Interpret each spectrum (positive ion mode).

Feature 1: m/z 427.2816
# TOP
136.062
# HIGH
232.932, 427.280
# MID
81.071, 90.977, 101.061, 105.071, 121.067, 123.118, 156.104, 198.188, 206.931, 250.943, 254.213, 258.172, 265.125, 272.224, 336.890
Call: Small ions: 105.071 C8H9+, 101.061 C5H9O2+, 81.071 C6H9+. No formula scored well. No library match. Elutes at 4.0 min.

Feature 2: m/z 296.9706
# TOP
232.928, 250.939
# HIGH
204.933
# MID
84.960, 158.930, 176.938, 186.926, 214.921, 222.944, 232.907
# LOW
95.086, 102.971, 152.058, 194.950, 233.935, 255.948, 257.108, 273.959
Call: Reads as inorganic or metal-containing ion. (p = 0.80). Elutes at 4.0 min.

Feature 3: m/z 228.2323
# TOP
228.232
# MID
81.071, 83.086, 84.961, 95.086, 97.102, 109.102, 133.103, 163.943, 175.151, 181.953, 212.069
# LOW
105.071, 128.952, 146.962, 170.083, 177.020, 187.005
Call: Ion formula probably C14H30NO+. Elutes at 4.0 min.

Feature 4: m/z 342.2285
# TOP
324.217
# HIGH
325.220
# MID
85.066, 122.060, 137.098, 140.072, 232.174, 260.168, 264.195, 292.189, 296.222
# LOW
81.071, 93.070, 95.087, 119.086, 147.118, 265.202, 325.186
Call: Ion formula probably C18H32NO5+. The call may need more than this one scan. (p = 0.59). Elutes at 4.0 min.
Assigned peaks: 85.066 C5H9O+; 264.195 C16H26NO2+ (loss of C2H6O3); 296.222 C17H30NO3+ (loss of CH2O2); 324.217 C18H30NO4+ (loss of H2O)

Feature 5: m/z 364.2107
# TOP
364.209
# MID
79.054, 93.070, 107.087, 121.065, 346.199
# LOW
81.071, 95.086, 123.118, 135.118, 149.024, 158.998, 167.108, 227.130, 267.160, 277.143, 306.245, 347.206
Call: Neutral losses: H2O to 346.199. Small ions: 135.118 C10H15+, 123.118 C9H15+, 95.086 C7H11+, 93.070 C7H9+, 81.071 C6H9+, 79.054 C6H7+. No formula scored well. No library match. Elutes at 4.0 min.

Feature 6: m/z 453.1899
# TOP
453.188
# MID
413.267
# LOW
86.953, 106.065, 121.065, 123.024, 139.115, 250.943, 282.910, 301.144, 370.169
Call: Ion formula probably C24H30NaO7+. Another ion of the same compound would help confirm this. Elutes at 4.0 min.

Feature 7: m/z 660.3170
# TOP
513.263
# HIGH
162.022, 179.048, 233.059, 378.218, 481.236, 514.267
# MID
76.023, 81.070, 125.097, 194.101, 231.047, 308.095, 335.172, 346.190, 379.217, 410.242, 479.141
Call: Small ions: 125.097 C8H13O+, 81.070 C6H9+. No formula scored well. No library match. Elutes at 4.0 min.

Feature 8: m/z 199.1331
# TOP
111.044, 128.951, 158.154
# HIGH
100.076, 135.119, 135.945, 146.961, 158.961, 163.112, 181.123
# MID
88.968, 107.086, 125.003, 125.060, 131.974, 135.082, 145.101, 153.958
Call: Ion formula C11H19O3+; adduct and structure open. A better scan would help confirm this. Much of the strong signal is not assigned to this ion. Elutes at 4.0 min.

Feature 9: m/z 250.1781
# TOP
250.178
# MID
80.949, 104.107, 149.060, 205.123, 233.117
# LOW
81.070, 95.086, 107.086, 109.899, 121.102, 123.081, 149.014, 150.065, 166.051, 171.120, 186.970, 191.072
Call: Ion formula C13H25NNaO2+; adduct and structure open. Another ion of the same compound would help confirm this. Elutes at 4.0 min.

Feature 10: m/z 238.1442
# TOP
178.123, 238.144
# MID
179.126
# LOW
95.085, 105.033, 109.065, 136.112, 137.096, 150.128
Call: Likely formula C13H19NO3 ([M+H]+, ion C13H20NO3+). (p = 0.85). Elutes at 4.0 min.
Assigned peaks: 136.112 C9H14N+ (loss of C4H6O3); 178.123 C11H16NO+ (loss of C2H4O2); 238.144 precursor

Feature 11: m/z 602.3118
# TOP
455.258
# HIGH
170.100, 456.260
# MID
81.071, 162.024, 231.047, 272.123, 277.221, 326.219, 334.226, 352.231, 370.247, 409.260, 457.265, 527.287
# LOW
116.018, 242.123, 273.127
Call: Ion formula probably C28H48N3O9S+. Another ion of the same compound would help confirm this. (p = 0.76). Elutes at 4.0 min.
Assigned peaks: 81.071 C6H9+; 170.100 C9H16NS+; 242.123 C8H20NO7+; 277.221 C15H33O2S+; 326.219 C14H32NO7+; 352.231 C20H34NO2S+; 455.258 C23H39N2O5S+ (loss of C5H9NO4)

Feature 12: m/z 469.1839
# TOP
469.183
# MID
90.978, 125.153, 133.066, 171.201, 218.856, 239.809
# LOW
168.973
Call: Ion formula probably C24H30NaO8+. Elutes at 4.0 min.

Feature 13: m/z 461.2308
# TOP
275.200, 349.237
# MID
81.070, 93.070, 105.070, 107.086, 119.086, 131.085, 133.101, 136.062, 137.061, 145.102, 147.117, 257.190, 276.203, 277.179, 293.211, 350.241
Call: Small ions: 147.117 C11H15+, 145.102 C11H13+, 133.101 C10H13+, 131.085 C10H11+, 119.086 C9H11+, 107.086 C8H11+, 105.070 C8H9+, 93.070 C7H9+, 81.070 C6H9+. No formula scored well. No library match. Elutes at 4.0 min.

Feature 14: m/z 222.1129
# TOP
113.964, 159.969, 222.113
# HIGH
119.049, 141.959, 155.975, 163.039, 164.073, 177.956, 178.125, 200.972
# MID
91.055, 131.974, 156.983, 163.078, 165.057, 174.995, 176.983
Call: Ion formula probably C12H16NO3+. A better scan would help confirm this. Much of the strong signal is not assigned to this ion. Elutes at 4.0 min.

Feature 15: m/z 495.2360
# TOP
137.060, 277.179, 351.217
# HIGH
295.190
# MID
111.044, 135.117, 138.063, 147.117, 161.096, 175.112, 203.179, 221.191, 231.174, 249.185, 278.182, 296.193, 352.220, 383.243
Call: Small ions: 147.117 C11H15+, 135.117 C10H15+. No formula scored well. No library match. Elutes at 4.1 min.

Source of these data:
Organism or sample type: Zea mays
MS platform: Q-Exactive
Study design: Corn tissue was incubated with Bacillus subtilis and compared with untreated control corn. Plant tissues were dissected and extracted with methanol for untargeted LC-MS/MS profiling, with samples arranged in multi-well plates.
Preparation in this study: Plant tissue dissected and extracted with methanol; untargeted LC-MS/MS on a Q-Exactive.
Extract: methanol
Material: corn plant tissue
Treatment: untreated control
Study: Corn-Bacillus Interaction V
